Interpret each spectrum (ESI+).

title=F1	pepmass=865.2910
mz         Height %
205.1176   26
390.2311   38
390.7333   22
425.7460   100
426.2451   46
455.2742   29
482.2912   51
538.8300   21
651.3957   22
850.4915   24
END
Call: Formula: undetermined. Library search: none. Elutes at 4.4 min.

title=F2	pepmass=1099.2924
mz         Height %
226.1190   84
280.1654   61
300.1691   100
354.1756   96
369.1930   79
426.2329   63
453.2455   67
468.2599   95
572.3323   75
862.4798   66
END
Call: Formula: undetermined. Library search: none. Elutes at 4.6 min.

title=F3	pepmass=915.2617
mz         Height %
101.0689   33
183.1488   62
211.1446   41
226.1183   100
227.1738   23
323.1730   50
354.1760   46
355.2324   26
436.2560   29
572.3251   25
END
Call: Formula: undetermined. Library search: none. Elutes at 4.8 min.

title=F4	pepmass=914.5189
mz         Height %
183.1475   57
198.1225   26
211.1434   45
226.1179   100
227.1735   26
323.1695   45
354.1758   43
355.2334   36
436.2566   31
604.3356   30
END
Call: Formula: undetermined. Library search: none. Elutes at 4.8 min.

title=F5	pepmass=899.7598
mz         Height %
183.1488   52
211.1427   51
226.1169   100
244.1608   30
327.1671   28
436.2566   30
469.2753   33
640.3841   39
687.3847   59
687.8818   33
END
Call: Formula: undetermined. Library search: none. Elutes at 5.0 min.

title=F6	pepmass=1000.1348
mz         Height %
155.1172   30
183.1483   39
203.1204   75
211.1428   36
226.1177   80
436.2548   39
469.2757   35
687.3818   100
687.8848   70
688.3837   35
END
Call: Formula: undetermined. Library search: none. Elutes at 5.0 min.

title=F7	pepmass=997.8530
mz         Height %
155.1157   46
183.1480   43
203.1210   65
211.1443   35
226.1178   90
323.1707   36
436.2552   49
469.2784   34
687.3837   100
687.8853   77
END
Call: Formula: undetermined. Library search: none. Elutes at 5.1 min.

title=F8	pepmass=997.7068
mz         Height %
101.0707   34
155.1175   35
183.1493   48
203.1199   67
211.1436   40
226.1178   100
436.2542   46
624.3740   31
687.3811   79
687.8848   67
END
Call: Low-mass fragments fit 155.1175 C8H15N2O+, 101.0707 C4H9N2O+. Formula: undetermined. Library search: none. Elutes at 5.1 min.

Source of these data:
Organism or sample type: Homo sapiens
MS platform: maXis
Preparation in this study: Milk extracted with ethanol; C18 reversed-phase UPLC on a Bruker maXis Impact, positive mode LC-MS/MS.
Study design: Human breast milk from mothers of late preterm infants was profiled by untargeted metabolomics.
Run details: clinical group: healthy; material: breast milk; extract: ethanol; method: C18 RP-UPLC, positive mode, Bruker maXis Impact
Accession: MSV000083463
